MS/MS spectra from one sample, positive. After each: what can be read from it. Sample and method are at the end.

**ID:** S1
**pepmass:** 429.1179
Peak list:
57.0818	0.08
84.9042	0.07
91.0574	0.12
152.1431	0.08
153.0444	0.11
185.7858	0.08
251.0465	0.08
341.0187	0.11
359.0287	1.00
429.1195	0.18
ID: Reads as siloxane background ion. Observed at 1091 s. Collision energy 23.

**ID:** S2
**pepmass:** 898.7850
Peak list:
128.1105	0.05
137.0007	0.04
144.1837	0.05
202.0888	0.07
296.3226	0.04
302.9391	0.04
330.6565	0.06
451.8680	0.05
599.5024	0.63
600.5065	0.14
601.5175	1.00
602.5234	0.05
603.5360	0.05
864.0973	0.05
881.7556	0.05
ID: Ion C57H104NO6+, likely [M+NH4]+ of C57H100O6; structure open. A better scan would help confirm this. Observed at 1105 s. Collision energy 23.
Peaks: 603.5360 = C39H71O4+; 601.5175 = C39H69O4+; 599.5024 = C39H67O4+

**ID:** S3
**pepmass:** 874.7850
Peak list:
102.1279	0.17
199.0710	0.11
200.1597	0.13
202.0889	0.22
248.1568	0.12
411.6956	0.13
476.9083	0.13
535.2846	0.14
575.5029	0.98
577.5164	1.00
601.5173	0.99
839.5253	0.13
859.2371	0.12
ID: Composition C55H104NO6+; not identified further. Likely class: Glycerolipids. Observed at 1107 s. Collision energy 23.
Peaks: 601.5173 = C39H69O4+; 575.5029 = C37H67O4+; 248.1568 = C19H20+•

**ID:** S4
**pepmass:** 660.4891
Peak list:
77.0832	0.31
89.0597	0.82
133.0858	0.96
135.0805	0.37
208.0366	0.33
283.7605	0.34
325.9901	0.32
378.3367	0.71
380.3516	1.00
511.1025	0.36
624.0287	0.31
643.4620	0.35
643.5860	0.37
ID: Tentative composition C32H70NO12+. The spectrum may be mixed. Observed at 1257 s. Collision energy 23.

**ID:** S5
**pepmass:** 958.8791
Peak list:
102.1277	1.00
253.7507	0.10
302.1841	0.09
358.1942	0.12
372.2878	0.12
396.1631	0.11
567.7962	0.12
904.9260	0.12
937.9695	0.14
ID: Tentative composition C61H116NO6+. Observed at 1300 s. Collision energy 23.

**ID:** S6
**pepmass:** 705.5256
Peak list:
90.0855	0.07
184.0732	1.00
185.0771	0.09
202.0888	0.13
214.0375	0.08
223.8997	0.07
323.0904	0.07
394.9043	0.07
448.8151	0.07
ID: [M+H]+ of PC 30:1, C38H74NO8P. What was isolated is the M+1 isotope of that ion. Observed at 1347 s. Collision energy 23.

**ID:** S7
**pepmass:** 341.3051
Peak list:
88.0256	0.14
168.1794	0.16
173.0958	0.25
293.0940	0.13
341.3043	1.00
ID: Tentative composition C21H41O3+. Observed at 1362 s. Collision energy 23.

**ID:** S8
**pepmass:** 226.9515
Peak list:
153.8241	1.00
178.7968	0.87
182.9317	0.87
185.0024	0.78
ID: Reads as inorganic or metal-containing ion. Observed at 1522 s. Collision energy 23.

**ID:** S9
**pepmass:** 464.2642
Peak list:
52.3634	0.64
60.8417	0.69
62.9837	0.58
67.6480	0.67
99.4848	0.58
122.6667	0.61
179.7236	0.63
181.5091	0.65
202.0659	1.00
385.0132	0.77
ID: Tentative composition C25H38NO7+. Some main peaks are unassigned, so the spectrum may be mixed. Observed at 1573 s. Collision energy 23.

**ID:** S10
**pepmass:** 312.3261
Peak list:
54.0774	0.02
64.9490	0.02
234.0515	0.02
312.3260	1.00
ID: Tentative composition C20H42NO+. Observed at 1656 s. Collision energy 23.

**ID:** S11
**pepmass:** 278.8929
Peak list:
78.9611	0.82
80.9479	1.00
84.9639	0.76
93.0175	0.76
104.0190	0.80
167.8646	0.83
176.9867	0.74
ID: Reads as inorganic or metal-containing ion. The spectrum may be mixed. Observed at 1687 s. Collision energy 23.

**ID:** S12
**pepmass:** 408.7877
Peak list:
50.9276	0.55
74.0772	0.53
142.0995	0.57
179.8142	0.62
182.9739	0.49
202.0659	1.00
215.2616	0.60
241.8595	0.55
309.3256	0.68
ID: Reads as inorganic or metal-containing ion. A better scan would help confirm this. Observed at 1710 s. Collision energy 23.

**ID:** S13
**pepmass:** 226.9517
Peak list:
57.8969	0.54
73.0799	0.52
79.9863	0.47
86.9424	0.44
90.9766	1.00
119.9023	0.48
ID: Reads as inorganic or metal-containing ion. The spectrum may be mixed. Observed at 1722 s. Collision energy 23.

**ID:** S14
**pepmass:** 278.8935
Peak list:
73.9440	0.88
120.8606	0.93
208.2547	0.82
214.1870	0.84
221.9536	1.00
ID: Reads as inorganic or metal-containing ion. Observed at 1735 s. Collision energy 23.

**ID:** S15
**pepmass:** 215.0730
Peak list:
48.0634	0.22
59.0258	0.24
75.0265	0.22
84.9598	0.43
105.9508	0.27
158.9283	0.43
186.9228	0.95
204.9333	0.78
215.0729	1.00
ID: Reads as inorganic or metal-containing ion. The spectrum may be mixed. Observed at 1758 s. Collision energy 23.

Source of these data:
Organism: Homo sapiens
MS platform: Thermo Orbitrap Exploris 240
Preparation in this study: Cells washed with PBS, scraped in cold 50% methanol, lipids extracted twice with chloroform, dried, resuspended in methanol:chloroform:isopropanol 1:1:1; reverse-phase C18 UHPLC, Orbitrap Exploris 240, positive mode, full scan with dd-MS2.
Time: 48 hours post infection
Material: cultured fibroblast cells
Strain: HFF-hTERT fibroblasts
Treatment: mock infection
This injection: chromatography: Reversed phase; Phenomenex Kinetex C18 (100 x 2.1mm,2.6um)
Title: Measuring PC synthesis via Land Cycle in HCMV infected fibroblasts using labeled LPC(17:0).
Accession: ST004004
